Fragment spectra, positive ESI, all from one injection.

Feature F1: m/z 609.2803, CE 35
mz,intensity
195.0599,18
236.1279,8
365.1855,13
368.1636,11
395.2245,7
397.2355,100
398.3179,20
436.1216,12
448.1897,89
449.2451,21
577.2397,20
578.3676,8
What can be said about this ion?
Tentatively Reserpine, COC(=O)C1C2CC3c4[nH]c5cc(OC)ccc5c4CCN3CC2CC(OC(=O)c2cc(OC)c(OC)c(OC)c2)C1OC (C33H40N2O9, [M+H]+). Retention 41.8 min.
Chance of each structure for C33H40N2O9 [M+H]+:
- Reserpine, COC(=O)C1C2CC3c4[nH]c5cc(OC)ccc5c4CCN3CC2CC(OC(=O)c2cc(OC)c(OC)c(OC)c2)C1OC (62%)
- Methoserpidine, COC(=O)C1C2CC3c4[nH]c5ccc(OC)cc5c4CCN3CC2CC(OC(=O)c2cc(OC)c(OC)c(OC)c2)C1OC (20%)
- none of these (18%)
Annotated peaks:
- 448.1897 C30H26NO3+
- 368.1636 C25H22NO2+
- 365.1855 C22H25N2O3+
- 236.1279 C13H18NO3+
- 195.0599 C5H11N2O6+

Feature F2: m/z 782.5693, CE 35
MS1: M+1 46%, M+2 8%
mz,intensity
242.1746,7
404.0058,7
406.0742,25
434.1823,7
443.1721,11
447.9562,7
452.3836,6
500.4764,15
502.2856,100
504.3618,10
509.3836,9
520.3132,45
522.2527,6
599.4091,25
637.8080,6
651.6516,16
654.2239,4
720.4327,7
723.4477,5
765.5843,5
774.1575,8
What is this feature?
Best ion formula, uncertain: C44H81NO8P+. A better scan would help confirm this. Retention 41.7 min.

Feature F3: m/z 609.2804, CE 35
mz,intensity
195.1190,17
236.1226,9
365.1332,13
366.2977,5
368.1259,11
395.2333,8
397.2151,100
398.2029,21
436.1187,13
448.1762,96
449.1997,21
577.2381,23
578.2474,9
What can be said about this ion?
Tentatively Reserpine, COC(=O)C1C2CC3c4[nH]c5cc(OC)ccc5c4CCN3CC2CC(OC(=O)c2cc(OC)c(OC)c(OC)c2)C1OC (C33H40N2O9, [M+H]+). Retention 41.9 min.
Chance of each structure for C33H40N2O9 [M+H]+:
- Reserpine, COC(=O)C1C2CC3c4[nH]c5cc(OC)ccc5c4CCN3CC2CC(OC(=O)c2cc(OC)c(OC)c(OC)c2)C1OC (62%)
- Methoserpidine, COC(=O)C1C2CC3c4[nH]c5ccc(OC)cc5c4CCN3CC2CC(OC(=O)c2cc(OC)c(OC)c(OC)c2)C1OC (15%)
- none of these (23%)
Annotated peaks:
- 448.1762 C26H26NO6+
- 365.1332 C17H21N2O7+

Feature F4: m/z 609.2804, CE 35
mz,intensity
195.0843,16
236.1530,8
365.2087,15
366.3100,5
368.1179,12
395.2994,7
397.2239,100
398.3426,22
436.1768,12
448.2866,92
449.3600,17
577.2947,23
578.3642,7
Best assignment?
Tentatively Reserpine, COC(=O)C1C2CC3c4[nH]c5cc(OC)ccc5c4CCN3CC2CC(OC(=O)c2cc(OC)c(OC)c(OC)c2)C1OC (C33H40N2O9, [M+H]+). A better scan would help confirm this. Retention 42.0 min.
Chance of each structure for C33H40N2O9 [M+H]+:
- Reserpine, COC(=O)C1C2CC3c4[nH]c5cc(OC)ccc5c4CCN3CC2CC(OC(=O)c2cc(OC)c(OC)c(OC)c2)C1OC (56%)
- Methoserpidine, COC(=O)C1C2CC3c4[nH]c5ccc(OC)cc5c4CCN3CC2CC(OC(=O)c2cc(OC)c(OC)c(OC)c2)C1OC (10%)
- none of these (34%)
Annotated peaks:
- 448.2866 C29H38NO3+
- 436.1768 C25H26NO6+

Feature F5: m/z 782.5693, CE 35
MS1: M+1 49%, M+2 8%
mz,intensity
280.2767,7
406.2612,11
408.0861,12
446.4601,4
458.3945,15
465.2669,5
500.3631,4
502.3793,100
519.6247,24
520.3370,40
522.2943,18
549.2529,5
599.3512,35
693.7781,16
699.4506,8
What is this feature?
Probably PC 36:4, C44H80NO8P, as [M+H]+. Retention 41.9 min.
Annotated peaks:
- 520.3370 C26H51NO7P+
- 406.2612 C23H36NO5+

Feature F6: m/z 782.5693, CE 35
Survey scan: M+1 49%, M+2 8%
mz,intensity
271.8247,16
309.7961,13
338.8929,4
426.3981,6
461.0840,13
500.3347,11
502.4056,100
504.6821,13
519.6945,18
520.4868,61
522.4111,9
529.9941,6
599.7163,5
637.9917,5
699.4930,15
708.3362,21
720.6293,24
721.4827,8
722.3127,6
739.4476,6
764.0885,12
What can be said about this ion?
Tentatively the lipid PC 36:4 (C44H80NO8P, [M+H]+). A better scan would help confirm this. Retention 41.8 min.
Annotated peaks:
- 699.4930 C39H72O8P+ (C5H9N lost)
- 500.3347 C23H51NO8P+

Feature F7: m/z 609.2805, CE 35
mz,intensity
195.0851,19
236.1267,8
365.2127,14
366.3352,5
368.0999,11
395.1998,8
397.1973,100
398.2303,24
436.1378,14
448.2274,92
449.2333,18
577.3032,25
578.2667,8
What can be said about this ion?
Tentatively Reserpine, COC(=O)C1C2CC3c4[nH]c5cc(OC)ccc5c4CCN3CC2CC(OC(=O)c2cc(OC)c(OC)c(OC)c2)C1OC (C33H40N2O9, [M+H]+). A better scan would help confirm this. Retention 42.0 min.
Chance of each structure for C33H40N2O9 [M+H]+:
- Reserpine, COC(=O)C1C2CC3c4[nH]c5cc(OC)ccc5c4CCN3CC2CC(OC(=O)c2cc(OC)c(OC)c(OC)c2)C1OC (51%)
- Methoserpidine, COC(=O)C1C2CC3c4[nH]c5ccc(OC)cc5c4CCN3CC2CC(OC(=O)c2cc(OC)c(OC)c(OC)c2)C1OC (17%)
- none of these (32%)
Annotated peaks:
- 448.2274 C31H30NO2+
- 436.1378 C24H22NO7+
- 398.2303 C24H32NO4+
- 368.0999 C16H18NO9+
- 365.2127 C24H29O3+
- 236.1267 C13H18NO3+
- 195.0851 C7H15O6+

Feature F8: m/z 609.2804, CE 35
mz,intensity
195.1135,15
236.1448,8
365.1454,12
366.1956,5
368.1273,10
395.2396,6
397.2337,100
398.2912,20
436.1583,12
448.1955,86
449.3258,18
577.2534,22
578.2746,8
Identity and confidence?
Tentatively Reserpine, COC(=O)C1C2CC3c4[nH]c5cc(OC)ccc5c4CCN3CC2CC(OC(=O)c2cc(OC)c(OC)c(OC)c2)C1OC (C33H40N2O9, [M+H]+). A better scan would help confirm this. Retention 41.7 min.
Chance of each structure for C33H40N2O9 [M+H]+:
- Reserpine, COC(=O)C1C2CC3c4[nH]c5cc(OC)ccc5c4CCN3CC2CC(OC(=O)c2cc(OC)c(OC)c(OC)c2)C1OC (58%)
- Methoserpidine, COC(=O)C1C2CC3c4[nH]c5ccc(OC)cc5c4CCN3CC2CC(OC(=O)c2cc(OC)c(OC)c(OC)c2)C1OC (11%)
- none of these (31%)
Annotated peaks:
- 577.2534 C32H37N2O8+ (CH4O lost)
- 448.1955 C23H30NO8+
- 436.1583 C21H26NO9+
- 236.1448 C17H18N+
- 195.1135 C10H15N2O2+

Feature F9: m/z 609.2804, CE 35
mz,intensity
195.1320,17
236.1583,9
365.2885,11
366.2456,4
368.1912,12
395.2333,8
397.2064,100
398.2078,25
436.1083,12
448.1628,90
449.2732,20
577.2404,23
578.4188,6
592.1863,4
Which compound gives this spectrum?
Tentatively Reserpine, COC(=O)C1C2CC3c4[nH]c5cc(OC)ccc5c4CCN3CC2CC(OC(=O)c2cc(OC)c(OC)c(OC)c2)C1OC (C33H40N2O9, [M+H]+). Retention 41.9 min.
Chance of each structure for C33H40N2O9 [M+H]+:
- Reserpine, COC(=O)C1C2CC3c4[nH]c5cc(OC)ccc5c4CCN3CC2CC(OC(=O)c2cc(OC)c(OC)c(OC)c2)C1OC (60%)
- Methoserpidine, COC(=O)C1C2CC3c4[nH]c5ccc(OC)cc5c4CCN3CC2CC(OC(=O)c2cc(OC)c(OC)c(OC)c2)C1OC (3%)
- none of these (37%)
Annotated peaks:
- 368.1912 C15H30NO9+
- 195.1320 C7H19N2O4+

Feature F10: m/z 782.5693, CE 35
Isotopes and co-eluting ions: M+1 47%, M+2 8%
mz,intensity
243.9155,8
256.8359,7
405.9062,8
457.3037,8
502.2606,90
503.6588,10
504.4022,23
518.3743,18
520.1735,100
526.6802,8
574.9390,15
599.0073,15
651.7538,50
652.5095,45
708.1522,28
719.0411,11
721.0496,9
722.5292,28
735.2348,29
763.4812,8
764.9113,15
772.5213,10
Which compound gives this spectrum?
Best ion formula, uncertain: C44H81NO8P+. A better scan would help confirm this. Some main peaks are unassigned, so the spectrum may be mixed. Retention 41.8 min.

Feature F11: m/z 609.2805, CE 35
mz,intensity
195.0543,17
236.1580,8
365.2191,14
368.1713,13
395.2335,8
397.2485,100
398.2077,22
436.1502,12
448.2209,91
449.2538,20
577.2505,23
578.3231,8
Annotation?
Tentatively Reserpine, COC(=O)C1C2CC3c4[nH]c5cc(OC)ccc5c4CCN3CC2CC(OC(=O)c2cc(OC)c(OC)c(OC)c2)C1OC (C33H40N2O9, [M+H]+). A better scan would help confirm this. Retention 41.7 min.
Chance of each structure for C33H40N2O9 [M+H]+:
- Reserpine, COC(=O)C1C2CC3c4[nH]c5cc(OC)ccc5c4CCN3CC2CC(OC(=O)c2cc(OC)c(OC)c(OC)c2)C1OC (58%)
- Methoserpidine, COC(=O)C1C2CC3c4[nH]c5ccc(OC)cc5c4CCN3CC2CC(OC(=O)c2cc(OC)c(OC)c(OC)c2)C1OC (18%)
- none of these (24%)
Annotated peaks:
- 577.2505 C32H37N2O8+ (CH4O lost)
- 397.2485 C24H33N2O3+
- 368.1713 C18H26NO7+
- 195.0543 C12H7N2O+

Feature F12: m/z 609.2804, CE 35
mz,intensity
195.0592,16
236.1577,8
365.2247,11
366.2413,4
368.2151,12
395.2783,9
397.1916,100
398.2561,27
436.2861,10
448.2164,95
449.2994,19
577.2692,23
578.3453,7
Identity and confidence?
Tentatively Reserpine, COC(=O)C1C2CC3c4[nH]c5cc(OC)ccc5c4CCN3CC2CC(OC(=O)c2cc(OC)c(OC)c(OC)c2)C1OC (C33H40N2O9, [M+H]+). A better scan would help confirm this. Retention 41.7 min.
Chance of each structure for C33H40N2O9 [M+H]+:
- Reserpine, COC(=O)C1C2CC3c4[nH]c5cc(OC)ccc5c4CCN3CC2CC(OC(=O)c2cc(OC)c(OC)c(OC)c2)C1OC (57%)
- Methoserpidine, COC(=O)C1C2CC3c4[nH]c5ccc(OC)cc5c4CCN3CC2CC(OC(=O)c2cc(OC)c(OC)c(OC)c2)C1OC (18%)
- none of these (25%)
Annotated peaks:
- 436.2861 C28H38NO3+
- 366.2413 C24H32NO2+

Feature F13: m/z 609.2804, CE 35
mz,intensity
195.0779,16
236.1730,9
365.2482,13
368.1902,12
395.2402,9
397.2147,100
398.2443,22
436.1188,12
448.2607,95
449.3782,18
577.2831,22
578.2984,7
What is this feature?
Best ion formula, uncertain: C33H41N2O9+. Retention 41.7 min.
Chance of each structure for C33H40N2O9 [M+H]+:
- Reserpine, COC(=O)C1C2CC3c4[nH]c5cc(OC)ccc5c4CCN3CC2CC(OC(=O)c2cc(OC)c(OC)c(OC)c2)C1OC (30%)
- Methoserpidine, COC(=O)C1C2CC3c4[nH]c5ccc(OC)cc5c4CCN3CC2CC(OC(=O)c2cc(OC)c(OC)c(OC)c2)C1OC (15%)
- none of these (55%)
Annotated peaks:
- 368.1902 C15H30NO9+
- 365.2482 C25H33O2+
- 195.0779 C9H11N2O3+

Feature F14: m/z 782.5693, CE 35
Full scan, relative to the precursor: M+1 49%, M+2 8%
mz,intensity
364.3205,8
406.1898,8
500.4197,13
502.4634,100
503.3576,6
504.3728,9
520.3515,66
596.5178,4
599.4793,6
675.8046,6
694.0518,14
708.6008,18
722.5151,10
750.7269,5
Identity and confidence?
Tentatively the lipid PC 36:4 (C44H80NO8P, [M+H]+). A better scan would help confirm this. Retention 41.9 min.
Annotated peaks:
- 722.5151 C41H73NO7P+ (C3H8O lost)
- 502.4634 C33H60NO2+
- 500.4197 C29H59NO3P+
- 364.3205 C23H42NO2+

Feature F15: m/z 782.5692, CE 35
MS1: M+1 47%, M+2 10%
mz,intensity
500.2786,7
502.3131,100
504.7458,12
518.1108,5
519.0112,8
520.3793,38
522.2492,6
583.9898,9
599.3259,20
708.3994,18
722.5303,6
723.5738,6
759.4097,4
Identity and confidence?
Best ion formula, uncertain: C44H81NO8P+. A better scan would help confirm this. Some main peaks are unassigned, so the spectrum may be mixed. Retention 41.9 min.

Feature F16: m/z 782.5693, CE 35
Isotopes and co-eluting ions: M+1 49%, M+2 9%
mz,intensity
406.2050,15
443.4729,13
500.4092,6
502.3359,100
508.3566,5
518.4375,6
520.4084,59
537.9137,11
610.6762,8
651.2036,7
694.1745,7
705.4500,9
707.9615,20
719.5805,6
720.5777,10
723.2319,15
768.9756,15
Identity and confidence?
Best ion formula, uncertain: C44H81NO8P+. A better scan would help confirm this. Retention 42.0 min.

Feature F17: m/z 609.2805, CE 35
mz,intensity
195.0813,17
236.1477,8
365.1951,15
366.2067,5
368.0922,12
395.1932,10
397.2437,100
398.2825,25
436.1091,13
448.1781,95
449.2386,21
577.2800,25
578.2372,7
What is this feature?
Best ion formula, uncertain: C33H41N2O9+. A better scan would help confirm this. Retention 41.8 min.
Annotated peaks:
- 578.2372 C32H36NO9+ (CH5N lost)
- 448.1781 C26H26NO6+
- 398.2825 C29H36N+
- 366.2067 C23H28NO3+
- 236.1477 C10H22NO5+
- 195.0813 C14H11O+

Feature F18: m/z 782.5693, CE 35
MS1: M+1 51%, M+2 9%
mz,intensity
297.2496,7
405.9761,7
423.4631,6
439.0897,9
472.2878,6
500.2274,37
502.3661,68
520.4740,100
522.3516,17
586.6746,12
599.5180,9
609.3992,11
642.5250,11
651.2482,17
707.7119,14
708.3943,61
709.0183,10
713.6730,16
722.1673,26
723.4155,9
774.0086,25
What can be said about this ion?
Tentatively the lipid PC 36:4 (C44H80NO8P, [M+H]+). Some main peaks are unassigned, so the spectrum may be mixed. Retention 41.8 min.

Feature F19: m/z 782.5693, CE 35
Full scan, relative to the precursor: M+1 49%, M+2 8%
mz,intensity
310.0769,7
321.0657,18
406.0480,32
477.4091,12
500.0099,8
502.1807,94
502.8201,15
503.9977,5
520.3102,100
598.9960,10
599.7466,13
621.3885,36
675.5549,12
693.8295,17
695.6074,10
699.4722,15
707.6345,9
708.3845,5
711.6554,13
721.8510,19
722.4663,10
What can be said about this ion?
Best ion formula, uncertain: C44H81NO8P+. A better scan would help confirm this. Some main peaks are unassigned, so the spectrum may be mixed. Retention 41.8 min.

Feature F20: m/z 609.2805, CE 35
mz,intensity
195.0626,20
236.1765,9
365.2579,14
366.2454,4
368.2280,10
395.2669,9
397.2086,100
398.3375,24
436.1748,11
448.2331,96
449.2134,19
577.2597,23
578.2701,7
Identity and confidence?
Tentatively Reserpine, COC(=O)C1C2CC3c4[nH]c5cc(OC)ccc5c4CCN3CC2CC(OC(=O)c2cc(OC)c(OC)c(OC)c2)C1OC (C33H40N2O9, [M+H]+). Retention 41.9 min.
Chance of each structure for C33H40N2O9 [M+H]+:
- Reserpine, COC(=O)C1C2CC3c4[nH]c5cc(OC)ccc5c4CCN3CC2CC(OC(=O)c2cc(OC)c(OC)c(OC)c2)C1OC (56%)
- Methoserpidine, COC(=O)C1C2CC3c4[nH]c5ccc(OC)cc5c4CCN3CC2CC(OC(=O)c2cc(OC)c(OC)c(OC)c2)C1OC (15%)
- none of these (29%)
Annotated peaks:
- 577.2597 C32H37N2O8+ (CH4O lost)
- 448.2331 C24H34NO7+
- 436.1748 C25H26NO6+
- 365.2579 C24H33N2O+
- 195.0626 C5H11N2O6+

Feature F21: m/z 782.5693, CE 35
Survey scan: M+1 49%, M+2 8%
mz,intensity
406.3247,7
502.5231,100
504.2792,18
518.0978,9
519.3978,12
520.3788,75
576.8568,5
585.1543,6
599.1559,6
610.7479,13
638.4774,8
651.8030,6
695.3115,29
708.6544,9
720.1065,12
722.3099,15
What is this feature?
Best ion formula, uncertain: C44H81NO8P+. A better scan would help confirm this. Retention 41.9 min.

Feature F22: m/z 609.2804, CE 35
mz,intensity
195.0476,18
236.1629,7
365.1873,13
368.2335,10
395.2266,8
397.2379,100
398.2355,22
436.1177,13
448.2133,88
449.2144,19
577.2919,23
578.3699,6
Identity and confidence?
Tentatively Reserpine, COC(=O)C1C2CC3c4[nH]c5cc(OC)ccc5c4CCN3CC2CC(OC(=O)c2cc(OC)c(OC)c(OC)c2)C1OC (C33H40N2O9, [M+H]+). A better scan would help confirm this. Retention 41.6 min.
Chance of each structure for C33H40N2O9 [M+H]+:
- Reserpine, COC(=O)C1C2CC3c4[nH]c5cc(OC)ccc5c4CCN3CC2CC(OC(=O)c2cc(OC)c(OC)c(OC)c2)C1OC (57%)
- Methoserpidine, COC(=O)C1C2CC3c4[nH]c5ccc(OC)cc5c4CCN3CC2CC(OC(=O)c2cc(OC)c(OC)c(OC)c2)C1OC (18%)
- none of these (25%)
Annotated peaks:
- 448.2133 C27H30NO5+
- 397.2379 C25H33O4+
- 236.1629 C14H22NO2+

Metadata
Source given for the study: Cucurbita maxima
MS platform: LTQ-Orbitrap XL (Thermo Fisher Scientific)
This injection: treatment: raw; tissue: fruit; isolate: KDRI2022_SE67_CM0001
Study: LC-MS analysis of boiled squash
